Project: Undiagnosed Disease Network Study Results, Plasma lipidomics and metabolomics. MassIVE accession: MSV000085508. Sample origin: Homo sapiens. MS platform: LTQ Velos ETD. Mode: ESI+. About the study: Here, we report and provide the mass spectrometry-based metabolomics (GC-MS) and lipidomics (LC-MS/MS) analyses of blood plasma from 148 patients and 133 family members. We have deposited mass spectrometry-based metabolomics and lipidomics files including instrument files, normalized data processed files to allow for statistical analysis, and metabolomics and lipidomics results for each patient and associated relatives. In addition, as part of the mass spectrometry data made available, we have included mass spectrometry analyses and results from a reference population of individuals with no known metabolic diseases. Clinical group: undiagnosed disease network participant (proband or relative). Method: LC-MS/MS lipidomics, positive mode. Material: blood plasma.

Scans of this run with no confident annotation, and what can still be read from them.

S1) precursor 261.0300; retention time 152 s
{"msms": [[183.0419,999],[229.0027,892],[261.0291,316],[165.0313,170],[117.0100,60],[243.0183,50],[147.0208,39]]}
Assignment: Likely metal adduct ion. Estimated probability 0.72.

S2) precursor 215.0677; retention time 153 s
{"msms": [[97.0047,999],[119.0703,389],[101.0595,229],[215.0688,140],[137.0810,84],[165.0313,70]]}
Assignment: Tentative composition C6H16O6P+. Likely class: Organic phosphonic acids and derivatives. Estimated probability 0.68.
Peaks:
- m/z 97.0047 CH6O3P+ (loss of C5H10O3)
- m/z 101.0595 C5H9O2+ (loss of CH7O4P)
- m/z 119.0703 C5H11O3+ (loss of CH5O3P)
- m/z 165.0313 C5H10O4P+ (loss of CH6O2)
- m/z 215.0688 precursor

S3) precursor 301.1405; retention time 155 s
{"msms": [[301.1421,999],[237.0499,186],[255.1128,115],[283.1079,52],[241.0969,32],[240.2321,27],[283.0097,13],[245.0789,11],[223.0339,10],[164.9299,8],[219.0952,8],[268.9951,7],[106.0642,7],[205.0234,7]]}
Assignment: Composition C16H22NaO4+; not identified further. This ion alone may not settle the call.

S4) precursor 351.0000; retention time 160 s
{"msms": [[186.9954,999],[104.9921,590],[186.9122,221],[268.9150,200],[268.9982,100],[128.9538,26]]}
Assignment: Reads as salt cluster ion (C8H12O8Na5+). Estimated probability 0.97.

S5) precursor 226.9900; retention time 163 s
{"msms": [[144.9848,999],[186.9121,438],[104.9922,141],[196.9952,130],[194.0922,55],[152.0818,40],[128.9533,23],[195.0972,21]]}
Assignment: Likely inorganic or metal-containing ion. Estimated probability 0.80.

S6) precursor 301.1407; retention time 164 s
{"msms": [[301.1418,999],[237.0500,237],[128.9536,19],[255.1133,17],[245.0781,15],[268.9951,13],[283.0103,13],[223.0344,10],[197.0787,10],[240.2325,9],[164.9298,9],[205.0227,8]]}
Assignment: Composition C16H22NaO4+; not identified further. This ion alone may not settle the call.

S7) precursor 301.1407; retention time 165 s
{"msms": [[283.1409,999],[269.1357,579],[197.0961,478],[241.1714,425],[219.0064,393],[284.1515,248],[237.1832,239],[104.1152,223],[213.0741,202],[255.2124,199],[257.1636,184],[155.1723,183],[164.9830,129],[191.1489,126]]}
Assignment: Composition C16H22NaO4+; not identified further. This ion alone may not settle the call. Some main peaks are unassigned, so the spectrum may be mixed.

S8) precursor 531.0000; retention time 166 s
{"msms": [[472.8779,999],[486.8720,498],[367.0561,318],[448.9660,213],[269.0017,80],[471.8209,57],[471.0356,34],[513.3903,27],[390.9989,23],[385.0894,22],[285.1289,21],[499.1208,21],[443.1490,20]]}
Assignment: Likely inorganic or metal-containing ion. A better scan would help confirm this. Estimated probability 0.78.

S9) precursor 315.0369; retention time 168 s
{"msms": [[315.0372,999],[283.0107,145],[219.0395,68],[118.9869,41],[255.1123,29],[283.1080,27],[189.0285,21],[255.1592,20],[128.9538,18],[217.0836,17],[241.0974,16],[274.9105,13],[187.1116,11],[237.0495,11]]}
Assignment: Likely inorganic or metal-containing ion. A better scan would help confirm this. Estimated probability 0.78.

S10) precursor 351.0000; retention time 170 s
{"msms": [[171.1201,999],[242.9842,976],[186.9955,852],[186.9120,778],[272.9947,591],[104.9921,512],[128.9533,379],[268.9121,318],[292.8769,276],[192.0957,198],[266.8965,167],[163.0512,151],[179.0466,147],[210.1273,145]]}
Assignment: Reads as salt cluster ion (C8H12O8Na5+). A better scan would help confirm this. Estimated probability 0.95.

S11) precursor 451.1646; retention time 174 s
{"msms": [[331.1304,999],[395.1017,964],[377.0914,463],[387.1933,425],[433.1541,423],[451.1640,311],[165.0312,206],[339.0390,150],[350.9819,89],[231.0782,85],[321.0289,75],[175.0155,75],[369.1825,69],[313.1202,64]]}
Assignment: Neutral losses: H2O to 433.1541. Tentative formulas, best first: C19H33O8P2+ (score 0.16, explains 96%). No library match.

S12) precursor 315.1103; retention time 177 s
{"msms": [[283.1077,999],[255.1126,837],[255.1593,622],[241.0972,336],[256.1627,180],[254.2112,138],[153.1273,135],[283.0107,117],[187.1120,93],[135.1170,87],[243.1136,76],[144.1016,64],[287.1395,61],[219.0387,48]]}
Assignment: By mass alone: 153.1273 C10H17O+, 144.1016 C7H14NO2+, 135.1170 C10H15+. No formula scored well. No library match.

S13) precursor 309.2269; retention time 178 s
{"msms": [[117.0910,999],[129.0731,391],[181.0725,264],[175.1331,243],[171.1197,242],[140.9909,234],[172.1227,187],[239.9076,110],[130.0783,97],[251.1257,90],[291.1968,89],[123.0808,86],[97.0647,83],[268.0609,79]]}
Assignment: Likely formula C15H32O6 ([M+H]+, ion C15H33O6+).

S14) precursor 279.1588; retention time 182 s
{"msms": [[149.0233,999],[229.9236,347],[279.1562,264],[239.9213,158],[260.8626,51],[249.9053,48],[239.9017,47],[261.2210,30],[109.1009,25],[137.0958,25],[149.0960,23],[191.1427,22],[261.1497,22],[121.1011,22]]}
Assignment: Tentatively Dibutyl phthalate, CCCCOC(=O)c1ccccc1C(=O)OCCCC or a related isomer (C16H22O4, [M+H]+). Estimated probability 0.69.
Structure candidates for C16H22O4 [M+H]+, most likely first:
- 69% Dibutyl phthalate, CCCCOC(=O)c1ccccc1C(=O)OCCCC
- 31% other
Peaks:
- m/z 149.0233 C8H5O3+ (loss of C8H18O)
- m/z 279.1562 precursor

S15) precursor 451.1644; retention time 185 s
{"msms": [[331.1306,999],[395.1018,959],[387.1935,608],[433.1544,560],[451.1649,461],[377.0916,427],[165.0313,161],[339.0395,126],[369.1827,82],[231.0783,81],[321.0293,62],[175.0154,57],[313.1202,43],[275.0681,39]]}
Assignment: Neutral losses: H2O to 433.1544, C4H8 to 395.1018. Tentative formulas, best first: C19H33O8P2+ (score 0.25, explains 100%). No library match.

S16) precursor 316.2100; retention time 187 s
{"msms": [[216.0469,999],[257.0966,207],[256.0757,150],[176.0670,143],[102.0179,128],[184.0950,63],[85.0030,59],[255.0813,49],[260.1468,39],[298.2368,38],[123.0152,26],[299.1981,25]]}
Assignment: Tentative composition C16H30NO5+. A better scan would help confirm this. Some main peaks are unassigned, so the spectrum may be mixed.

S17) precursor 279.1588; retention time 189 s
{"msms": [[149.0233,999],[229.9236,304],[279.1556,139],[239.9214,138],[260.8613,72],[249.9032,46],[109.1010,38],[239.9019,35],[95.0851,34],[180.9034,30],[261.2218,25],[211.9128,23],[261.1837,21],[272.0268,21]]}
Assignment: Tentatively Dibutyl phthalate, CCCCOC(=O)c1ccccc1C(=O)OCCCC or a related isomer (C16H22O4, [M+H]+). Estimated probability 0.69.
Structure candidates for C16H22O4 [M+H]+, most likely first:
- 69% Dibutyl phthalate, CCCCOC(=O)c1ccccc1C(=O)OCCCC
- 31% other
Peaks:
- m/z 149.0233 C8H5O3+ (loss of C8H18O)

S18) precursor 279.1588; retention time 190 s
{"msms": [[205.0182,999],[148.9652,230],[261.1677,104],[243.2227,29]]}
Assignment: Composition C16H23O4+; not identified further. A better scan would help confirm this. Some main peaks are unassigned, so the spectrum may be mixed.

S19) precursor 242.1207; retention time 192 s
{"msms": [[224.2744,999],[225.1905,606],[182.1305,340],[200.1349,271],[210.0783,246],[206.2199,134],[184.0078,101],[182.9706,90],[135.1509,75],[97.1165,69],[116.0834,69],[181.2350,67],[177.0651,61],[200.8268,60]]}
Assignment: Tentative composition C12H20NO2S+. A better scan would help confirm this. Some main peaks are unassigned, so the spectrum may be mixed.

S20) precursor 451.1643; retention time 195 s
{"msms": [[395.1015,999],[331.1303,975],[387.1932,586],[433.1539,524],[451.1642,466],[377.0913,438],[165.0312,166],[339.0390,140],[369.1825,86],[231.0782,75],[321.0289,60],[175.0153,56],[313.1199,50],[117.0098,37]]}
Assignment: Neutral losses: H2O to 433.1539, C4H8 to 395.1015. Tentative formulas, best first: C19H33O8P2+ (score 0.33, explains 98%). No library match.

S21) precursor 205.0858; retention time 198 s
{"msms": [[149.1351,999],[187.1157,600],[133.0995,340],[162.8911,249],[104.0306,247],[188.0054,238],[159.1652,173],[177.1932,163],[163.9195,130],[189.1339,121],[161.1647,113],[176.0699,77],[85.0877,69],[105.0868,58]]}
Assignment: Tentative composition C12H13O3+. A better scan would help confirm this. Some main peaks are unassigned, so the spectrum may be mixed.

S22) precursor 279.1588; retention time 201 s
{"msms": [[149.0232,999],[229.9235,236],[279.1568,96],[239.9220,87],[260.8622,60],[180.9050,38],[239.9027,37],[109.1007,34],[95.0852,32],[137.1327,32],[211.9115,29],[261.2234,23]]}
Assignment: Tentatively Dibutyl phthalate, CCCCOC(=O)c1ccccc1C(=O)OCCCC or a related isomer (C16H22O4, [M+H]+). Estimated probability 0.68.
Structure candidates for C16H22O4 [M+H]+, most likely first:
- 68% Dibutyl phthalate, CCCCOC(=O)c1ccccc1C(=O)OCCCC
- 32% other
Peaks:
- m/z 149.0232 C8H5O3+ (loss of C8H18O)
- m/z 279.1568 precursor

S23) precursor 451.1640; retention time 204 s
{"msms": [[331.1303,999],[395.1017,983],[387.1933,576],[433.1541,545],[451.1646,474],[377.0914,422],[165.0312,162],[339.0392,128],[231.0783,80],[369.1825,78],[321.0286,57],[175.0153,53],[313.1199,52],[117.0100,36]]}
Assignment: Neutral losses: H2O to 433.1541, C4H8 to 395.1017. Tentative formulas, best first: C19H33O8P2+ (score 0.52, explains 100%). If right, neutral C19H32O8P2, [M+H]+. Under C19H33O8P2+: fragment formulas: 433.1541 C19H31O7P2+, 395.1017 C15H25O8P2+, 377.0914 C15H23O7P2+, 369.1825 C19H30O5P+, 339.0392 C11H17O8P2+, 321.0286 C11H15O7P2+, 313.1199 C15H22O5P+, 231.0783 C10H16O4P+, 175.0153 C6H8O4P+, 165.0312 C5H10O4P+. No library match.

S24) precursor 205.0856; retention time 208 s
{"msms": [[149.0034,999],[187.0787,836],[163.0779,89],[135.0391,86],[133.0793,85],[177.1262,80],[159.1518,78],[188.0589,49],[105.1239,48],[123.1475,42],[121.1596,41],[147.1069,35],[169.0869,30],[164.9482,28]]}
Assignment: Tentative composition C12H13O3+. A better scan would help confirm this. Some main peaks are unassigned, so the spectrum may be mixed.

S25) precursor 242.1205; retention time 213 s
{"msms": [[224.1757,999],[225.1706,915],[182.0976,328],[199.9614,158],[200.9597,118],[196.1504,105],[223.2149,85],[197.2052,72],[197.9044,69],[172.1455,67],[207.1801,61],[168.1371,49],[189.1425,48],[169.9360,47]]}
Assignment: Tentative composition C12H20NO2S+. A better scan would help confirm this. Some main peaks are unassigned, so the spectrum may be mixed.

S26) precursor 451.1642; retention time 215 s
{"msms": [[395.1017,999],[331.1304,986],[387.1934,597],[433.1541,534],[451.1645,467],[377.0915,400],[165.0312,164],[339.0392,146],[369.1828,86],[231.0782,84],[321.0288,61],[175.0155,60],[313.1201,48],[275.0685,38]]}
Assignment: Neutral losses: H2O to 433.1541, C4H8 to 395.1017. Tentative formulas, best first: C19H33O8P2+ (score 0.37, explains 100%). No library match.

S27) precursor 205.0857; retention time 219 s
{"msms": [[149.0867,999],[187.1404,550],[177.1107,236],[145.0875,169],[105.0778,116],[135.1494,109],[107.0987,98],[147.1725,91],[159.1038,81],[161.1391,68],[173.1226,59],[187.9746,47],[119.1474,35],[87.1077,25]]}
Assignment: Tentative composition C12H13O3+. A better scan would help confirm this. Some main peaks are unassigned, so the spectrum may be mixed.

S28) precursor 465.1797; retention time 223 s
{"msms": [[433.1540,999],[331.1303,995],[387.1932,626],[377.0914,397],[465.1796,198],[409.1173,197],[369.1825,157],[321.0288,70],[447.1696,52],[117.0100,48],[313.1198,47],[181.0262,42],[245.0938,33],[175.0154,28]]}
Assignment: Neutral losses: CH4O to 433.1540, C4H8 to 409.1173. Tentative formulas, best first: C20H35O8P2+ (score 0.44, explains 100%). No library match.

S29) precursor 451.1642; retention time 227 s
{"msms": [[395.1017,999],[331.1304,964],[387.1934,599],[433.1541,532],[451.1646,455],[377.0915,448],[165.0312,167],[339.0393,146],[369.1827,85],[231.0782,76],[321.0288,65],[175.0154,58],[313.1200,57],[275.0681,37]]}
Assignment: Neutral losses: H2O to 433.1541, C4H8 to 395.1017. Tentative formulas, best first: C19H33O8P2+ (score 0.37, explains 100%). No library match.
